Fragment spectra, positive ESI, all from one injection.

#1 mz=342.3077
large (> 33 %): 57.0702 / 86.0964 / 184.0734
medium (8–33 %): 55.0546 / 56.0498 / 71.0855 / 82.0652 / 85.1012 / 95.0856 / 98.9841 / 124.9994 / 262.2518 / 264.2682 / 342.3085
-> Small ions: 95.0856 C7H11+, 86.0964 C5H12N+, 85.1012 C6H13+, 82.0652 C5H8N+, 71.0855 C5H11+, 57.0702 C4H9+, 56.0498 C3H6N+, 55.0546 C4H7+. Formula: undetermined. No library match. Retention 762 s.

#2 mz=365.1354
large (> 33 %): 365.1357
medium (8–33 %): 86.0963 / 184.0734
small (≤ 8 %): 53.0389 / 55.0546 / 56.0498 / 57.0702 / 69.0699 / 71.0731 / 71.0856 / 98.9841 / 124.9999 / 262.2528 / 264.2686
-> Small ions: 86.0963 C5H12N+, 71.0856 C5H11+, 69.0699 C5H9+, 57.0702 C4H9+, 56.0498 C3H6N+, 55.0546 C4H7+, 53.0389 C4H5+. Formula: undetermined. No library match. Retention 773 s.

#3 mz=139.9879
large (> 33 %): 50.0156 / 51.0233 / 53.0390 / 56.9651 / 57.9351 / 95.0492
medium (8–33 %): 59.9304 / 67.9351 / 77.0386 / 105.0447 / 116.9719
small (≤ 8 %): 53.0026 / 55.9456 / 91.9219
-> Formula: undetermined. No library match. Retention 760 s.

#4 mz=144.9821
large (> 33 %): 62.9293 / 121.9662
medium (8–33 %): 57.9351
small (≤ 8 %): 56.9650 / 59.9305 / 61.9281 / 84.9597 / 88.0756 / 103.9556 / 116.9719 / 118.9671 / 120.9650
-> Likely inorganic or metal-containing ion. Confidence 0.80. Retention 760 s.

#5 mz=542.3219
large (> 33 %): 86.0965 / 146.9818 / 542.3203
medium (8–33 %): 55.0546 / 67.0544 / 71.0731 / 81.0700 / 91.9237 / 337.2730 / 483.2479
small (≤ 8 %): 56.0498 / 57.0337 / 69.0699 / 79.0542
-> Likely the lipid LPC 18:2 (C26H50NO7P, [M+Na]+). Confidence 0.81. Retention 767 s.
Peak assignments: m/z 542.3203 C26H50NNaO7P+ (precursor); m/z 483.2479 C23H41NaO7P+; m/z 337.2730 C21H37O3+; m/z 146.9818 C2H5NaO4P+; m/z 86.0965 C5H12N+; m/z 81.0700 C6H9+; m/z 79.0542 C6H7+; m/z 69.0699 C5H9+; m/z 67.0544 C5H7+; m/z 57.0337 C3H5O+; m/z 56.0498 C3H6N+; m/z 55.0546 C4H7+

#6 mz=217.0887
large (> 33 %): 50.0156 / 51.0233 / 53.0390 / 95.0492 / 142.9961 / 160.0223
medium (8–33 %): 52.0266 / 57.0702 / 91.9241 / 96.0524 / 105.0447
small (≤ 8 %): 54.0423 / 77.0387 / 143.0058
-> Small ions: 95.0492 C6H7O+, 57.0702 C4H9+, 53.0390 C4H5+, 51.0233 C4H3+. Formula candidates: C10H17O3S+, score 0.14. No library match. Retention 763 s.

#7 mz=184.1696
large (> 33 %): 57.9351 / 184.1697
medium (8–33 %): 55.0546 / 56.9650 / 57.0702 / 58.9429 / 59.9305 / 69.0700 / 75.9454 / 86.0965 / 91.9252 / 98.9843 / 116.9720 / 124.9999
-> Ion formula probably C11H22NO+. Much of the strong signal is not assigned to this ion. Retention 758 s.

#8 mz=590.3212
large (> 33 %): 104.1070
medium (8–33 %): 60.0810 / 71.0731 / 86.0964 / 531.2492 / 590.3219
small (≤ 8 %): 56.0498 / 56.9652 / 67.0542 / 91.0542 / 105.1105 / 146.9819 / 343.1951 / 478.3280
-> Tentatively the lipid LPC 22:6 (C30H50NO7P, [M+Na]+). Confidence 0.68. Retention 758 s.
Peak assignments: m/z 590.3219 C30H50NNaO7P+ (precursor); m/z 531.2492 C27H41NaO7P+; m/z 146.9819 C2H5NaO4P+; m/z 104.1070 C5H14NO+; m/z 86.0964 C5H12N+; m/z 60.0810 C3H10N+; m/z 56.0498 C3H6N+

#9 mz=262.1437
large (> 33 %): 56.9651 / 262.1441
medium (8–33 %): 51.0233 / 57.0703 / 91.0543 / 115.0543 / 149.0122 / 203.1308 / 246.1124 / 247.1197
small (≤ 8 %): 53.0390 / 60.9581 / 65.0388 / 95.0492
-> Likely formula C15H19NO3 ([M+H]+, ion C15H20NO3+). Confidence 0.71. Retention 769 s.
Peak assignments: m/z 262.1441 C15H20NO3+ (precursor); m/z 247.1197 C14H17NO3+•; m/z 246.1124 C14H16NO3+; m/z 203.1308 C13H17NO+•; m/z 115.0543 C9H7+; m/z 95.0492 C6H7O+; m/z 91.0543 C7H7+; m/z 65.0388 C5H5+; m/z 57.0703 C4H9+; m/z 53.0390 C4H5+; m/z 51.0233 C4H3+

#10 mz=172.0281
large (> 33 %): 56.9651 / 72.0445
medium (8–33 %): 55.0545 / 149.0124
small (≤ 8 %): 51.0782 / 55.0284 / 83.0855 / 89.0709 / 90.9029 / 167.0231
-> Small ions: 55.0545 C4H7+. Formula: undetermined. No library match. Retention 773 s.

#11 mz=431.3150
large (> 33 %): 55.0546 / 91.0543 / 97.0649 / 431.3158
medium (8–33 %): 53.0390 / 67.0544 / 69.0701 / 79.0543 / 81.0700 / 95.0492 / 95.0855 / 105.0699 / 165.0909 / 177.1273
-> [M+H]+ of C27H42O4; a weak lead is CC(CCCC(C)C1CCC2C3C(O)CC4=CC(=O)CCC4(C)C3CCC12C)C(=O)O or something close to it. Confidence 0.59. Retention 766 s.
Ranked candidates for C27H42O4 [M+H]+: 0.28 CC(CCCC(C)C1CCC2C3C(O)CC4=CC(=O)CCC4(C)C3CCC12C)C(=O)O; 0.04 Cryptogenin, CC(CO)CCC(=O)C(C)C1C(=O)CC2C3CC=C4CC(O)CCC4(C)C3CCC21C; 0.04 CC(CCCC(C)C1(O)CCC2C3CCC4=CC(=O)CCC4(C)C3CCC21C)C(=O)O; 0.03 CC(CCCC(C)C1C(O)CC2C3CC=C4CC(=O)CCC4(C)C3CCC21C)C(=O)O; 0.61 none of these
Peak assignments: m/z 431.3158 C27H43O4+ (precursor); m/z 177.1273 C12H17O+; m/z 165.0909 C10H13O2+; m/z 105.0699 C8H9+; m/z 97.0649 C6H9O+; m/z 95.0855 C7H11+; m/z 95.0492 C6H7O+; m/z 91.0543 C7H7+; m/z 81.0700 C6H9+; m/z 79.0543 C6H7+; m/z 69.0701 C5H9+; m/z 67.0544 C5H7+; m/z 55.0546 C4H7+; m/z 53.0390 C4H5+

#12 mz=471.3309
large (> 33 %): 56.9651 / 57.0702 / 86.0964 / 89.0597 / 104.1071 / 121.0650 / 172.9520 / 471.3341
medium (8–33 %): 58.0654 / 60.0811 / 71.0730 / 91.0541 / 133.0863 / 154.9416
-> Small ions: 133.0863 C6H13O3+, 121.0650 C8H9O+, 104.1071 C5H14NO+, 91.0541 C7H7+, 89.0597 C4H9O2+, 86.0964 C5H12N+, 60.0811 C3H10N+, 58.0654 C3H8N+, 57.0702 C4H9+. Possible markers: 133.0863 (polyethylene glycol unit), 104.1071 (choline), 91.0541 (benzyl or tropylium). Formula: undetermined. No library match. Retention 770 s.

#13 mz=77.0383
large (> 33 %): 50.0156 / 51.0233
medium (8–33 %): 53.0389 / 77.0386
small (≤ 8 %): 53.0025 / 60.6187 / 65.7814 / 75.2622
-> Ion formula probably C6H5+. Confidence 0.67. Retention 760 s.
Ranked candidates for C6H6O [M+H-H2O]+: 0.39 Phenol, Oc1ccccc1; 0.61 none of these
Peak assignments: m/z 77.0386 C6H5+ (precursor); m/z 51.0233 C4H3+; m/z 50.0156 C4H2+•

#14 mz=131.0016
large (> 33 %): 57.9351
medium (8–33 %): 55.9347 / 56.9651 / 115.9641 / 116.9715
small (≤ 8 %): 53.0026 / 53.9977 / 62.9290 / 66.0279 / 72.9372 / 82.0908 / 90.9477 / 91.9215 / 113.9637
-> Likely inorganic or metal-containing ion. Confidence 0.80. Retention 771 s.

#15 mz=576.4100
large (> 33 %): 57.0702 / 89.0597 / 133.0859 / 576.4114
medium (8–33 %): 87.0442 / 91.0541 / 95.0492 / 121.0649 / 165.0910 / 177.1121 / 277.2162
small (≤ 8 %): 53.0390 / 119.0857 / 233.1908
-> Tentatively Anapoe-X-114, CC(C)(C)CC(C)(C)c1ccc(OCCOCCOCCOCCOCCOCCOCCOCCO)cc1 (C30H54O9, [M+NH4]+). Confidence 0.50. Retention 765 s.
Ranked candidates for C30H54O9 [M+NH4]+: 0.50 Anapoe-X-114, CC(C)(C)CC(C)(C)c1ccc(OCCOCCOCCOCCOCCOCCOCCOCCO)cc1; 0.11 CCCCCCCCc1ccc(OCCOCCOCCOCCOCCOCCOCCOCCO)cc1; 0.39 none of these
Peak assignments: m/z 576.4114 C30H58NO9+ (precursor); m/z 277.2162 C18H29O2+; m/z 233.1908 C16H25O+; m/z 177.1121 C8H17O4+; m/z 165.0910 C10H13O2+; m/z 133.0859 C6H13O3+; m/z 121.0649 C8H9O+; m/z 95.0492 C6H7O+; m/z 91.0541 C7H7+; m/z 89.0597 C4H9O2+; m/z 87.0442 C4H7O2+; m/z 57.0702 C4H9+; m/z 53.0390 C4H5+

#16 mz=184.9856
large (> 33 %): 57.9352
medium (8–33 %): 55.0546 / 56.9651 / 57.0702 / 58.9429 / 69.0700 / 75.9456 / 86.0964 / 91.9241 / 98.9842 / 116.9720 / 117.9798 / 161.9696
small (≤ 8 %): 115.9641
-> Likely inorganic or metal-containing ion. Confidence 0.80. Retention 764 s.

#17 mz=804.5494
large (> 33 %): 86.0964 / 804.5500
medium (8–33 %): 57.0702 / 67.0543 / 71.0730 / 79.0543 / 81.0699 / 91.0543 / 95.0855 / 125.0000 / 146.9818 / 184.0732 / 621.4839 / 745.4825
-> Small ions: 95.0855 C7H11+, 91.0543 C7H7+, 86.0964 C5H12N+, 81.0699 C6H9+, 79.0543 C6H7+, 67.0543 C5H7+, 57.0702 C4H9+. Possible markers: 91.0543 (benzyl or tropylium). Formula: undetermined. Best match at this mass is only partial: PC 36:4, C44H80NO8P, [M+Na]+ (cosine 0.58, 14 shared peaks). Retention 762 s.

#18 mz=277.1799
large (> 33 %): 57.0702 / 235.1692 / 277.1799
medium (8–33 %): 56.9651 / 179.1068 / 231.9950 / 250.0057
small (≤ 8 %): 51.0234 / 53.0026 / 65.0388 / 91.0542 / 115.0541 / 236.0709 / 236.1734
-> Likely formula C17H24O3 ([M+H]+, ion C17H25O3+). Confidence 0.83. Retention 769 s.
Ranked candidates for C17H24O3 [M+H]+: 0.21 (2,6-ditert-butyl-4-formylphenyl) acetate, CC(=O)Oc1c(C(C)(C)C)cc(C=O)cc1C(C)(C)C; 0.07 1-(3,5-ditert-butyl-4-hydroxyphenyl)propane-1,2-dione, CC(=O)C(=O)c1cc(C(C)(C)C)c(O)c(C(C)(C)C)c1; 0.03 6,8-ditert-butyl-2-hydroxy-2,3-dihydrochromen-4-one, CC(C)(C)c1cc2c(c(C(C)(C)C)c1)OC(O)CC2=O; 0.03 (2,4-ditert-butyl-6-formylphenyl) acetate, CC(=O)Oc1c(C=O)cc(C(C)(C)C)cc1C(C)(C)C; 0.66 none of these
Peak assignments: m/z 277.1799 C17H25O3+ (precursor); m/z 235.1692 C15H23O2+; m/z 179.1068 C11H15O2+; m/z 115.0541 C9H7+; m/z 91.0542 C7H7+; m/z 65.0388 C5H5+; m/z 57.0702 C4H9+; m/z 53.0026 C3HO+; m/z 51.0234 C4H3+

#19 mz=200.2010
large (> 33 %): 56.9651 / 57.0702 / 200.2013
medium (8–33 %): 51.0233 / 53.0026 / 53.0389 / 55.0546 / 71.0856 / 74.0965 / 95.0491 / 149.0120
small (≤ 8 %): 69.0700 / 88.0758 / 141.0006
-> The ion is C12H26NO+. Retention 772 s.

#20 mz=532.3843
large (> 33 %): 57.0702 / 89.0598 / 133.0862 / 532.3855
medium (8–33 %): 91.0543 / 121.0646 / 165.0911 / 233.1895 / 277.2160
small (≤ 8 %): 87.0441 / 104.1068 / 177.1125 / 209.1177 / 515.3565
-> Likely CC(C)(C)CC(C)(C)c1ccc(OCCOCCOCCOCCOCCOCCOCCO)cc1 (C28H50O8, [M+NH4]+). Confidence 0.76. Retention 768 s.
Ranked candidates for C28H50O8 [M+NH4]+: 0.76 CC(C)(C)CC(C)(C)c1ccc(OCCOCCOCCOCCOCCOCCOCCO)cc1; 0.24 none of these
Peak assignments: m/z 532.3855 C28H54NO8+ (precursor); m/z 515.3565 C28H51O8+; m/z 277.2160 C18H29O2+ (*CCOCCOc1ccc(C(C)(C)CC(C)(C)C)cc1); m/z 233.1895 C16H25O+ (*CCOc1ccc(C(C)(C)CC(C)(C)C)cc1); m/z 209.1177 C12H17O3+; m/z 165.0911 C10H13O2+; m/z 121.0646 C8H9O+; m/z 91.0543 C7H7+; m/z 87.0441 C4H7O2+; m/z 57.0702 C4H9+ (*C(C)(C)C)

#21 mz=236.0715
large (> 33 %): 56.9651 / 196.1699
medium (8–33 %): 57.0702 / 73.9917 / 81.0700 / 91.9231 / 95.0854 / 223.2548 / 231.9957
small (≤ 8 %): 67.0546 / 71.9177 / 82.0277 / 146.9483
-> Likely calcium adduct ion: CaC12H15NNa+. Confidence 0.55. Retention 766 s.

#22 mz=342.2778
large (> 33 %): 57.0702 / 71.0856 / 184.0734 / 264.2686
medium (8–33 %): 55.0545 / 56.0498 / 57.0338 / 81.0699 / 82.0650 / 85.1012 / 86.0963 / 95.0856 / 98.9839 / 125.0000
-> Small ions: 95.0856 C7H11+, 86.0963 C5H12N+, 85.1012 C6H13+, 82.0650 C5H8N+, 81.0699 C6H9+, 71.0856 C5H11+, 57.0702 C4H9+, 57.0338 C3H5O+, 56.0498 C3H6N+, 55.0545 C4H7+. Formula: undetermined. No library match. Retention 766 s.

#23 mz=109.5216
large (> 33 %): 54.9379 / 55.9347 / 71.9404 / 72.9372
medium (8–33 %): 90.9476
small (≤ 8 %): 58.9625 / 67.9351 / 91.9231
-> Likely inorganic or metal-containing ion. Confidence 0.80. Retention 758 s.

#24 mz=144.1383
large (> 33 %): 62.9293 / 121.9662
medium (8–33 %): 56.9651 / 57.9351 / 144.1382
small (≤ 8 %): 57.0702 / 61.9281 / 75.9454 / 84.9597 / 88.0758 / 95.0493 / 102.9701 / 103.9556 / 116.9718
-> The ion is C8H18NO+. This scan alone may not settle the call. Much of the strong signal is not assigned to this ion. Retention 763 s.

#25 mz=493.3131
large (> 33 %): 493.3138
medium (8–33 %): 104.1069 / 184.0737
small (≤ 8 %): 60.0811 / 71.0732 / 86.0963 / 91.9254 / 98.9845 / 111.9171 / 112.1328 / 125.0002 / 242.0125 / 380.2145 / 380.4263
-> Small ions: 104.1069 C5H14NO+, 86.0963 C5H12N+, 60.0811 C3H10N+. Possible markers: 104.1069 (choline). Formula: undetermined. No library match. Retention 769 s.

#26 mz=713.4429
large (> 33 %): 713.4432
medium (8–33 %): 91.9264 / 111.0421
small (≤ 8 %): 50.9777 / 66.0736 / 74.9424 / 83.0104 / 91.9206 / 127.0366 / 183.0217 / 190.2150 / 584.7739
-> Ion formula probably C36H66NaO12+. Another ion of the same compound would help confirm this. Retention 758 s.

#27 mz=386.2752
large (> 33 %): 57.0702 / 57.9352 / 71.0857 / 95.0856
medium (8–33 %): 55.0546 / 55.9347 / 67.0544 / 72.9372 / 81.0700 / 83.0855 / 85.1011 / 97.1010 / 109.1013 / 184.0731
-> Small ions: 109.1013 C8H13+, 97.1010 C7H13+, 95.0856 C7H11+, 85.1011 C6H13+, 83.0855 C6H11+, 81.0700 C6H9+, 71.0857 C5H11+, 67.0544 C5H7+, 57.0702 C4H9+, 55.0546 C4H7+. Formula: undetermined. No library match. Retention 771 s.

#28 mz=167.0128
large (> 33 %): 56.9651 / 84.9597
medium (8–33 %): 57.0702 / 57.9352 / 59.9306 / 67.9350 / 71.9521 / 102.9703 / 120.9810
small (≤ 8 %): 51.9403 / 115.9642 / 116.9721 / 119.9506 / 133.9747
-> Likely inorganic or metal-containing ion. Confidence 0.80. Retention 770 s.

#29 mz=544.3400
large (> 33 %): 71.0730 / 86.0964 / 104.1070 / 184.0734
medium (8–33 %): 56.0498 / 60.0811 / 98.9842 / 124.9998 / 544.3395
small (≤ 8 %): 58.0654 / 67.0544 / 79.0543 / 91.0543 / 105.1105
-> Tentatively the lipid LPC 20:4 (C28H50NO7P, [M+H]+). Confidence 0.52. Retention 764 s.
Peak assignments: m/z 544.3395 C28H51NO7P+ (precursor); m/z 184.0734 C5H15NO4P+; m/z 124.9998 C2H6O4P+; m/z 104.1070 C5H14NO+; m/z 98.9842 H4O4P+; m/z 91.0543 C7H7+; m/z 86.0964 C5H12N+; m/z 67.0544 C5H7+; m/z 60.0811 C3H10N+; m/z 58.0654 C3H8N+; m/z 56.0498 C3H6N+

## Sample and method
Sample origin: Homo sapiens
Acquired on: Q Exactive
Sample: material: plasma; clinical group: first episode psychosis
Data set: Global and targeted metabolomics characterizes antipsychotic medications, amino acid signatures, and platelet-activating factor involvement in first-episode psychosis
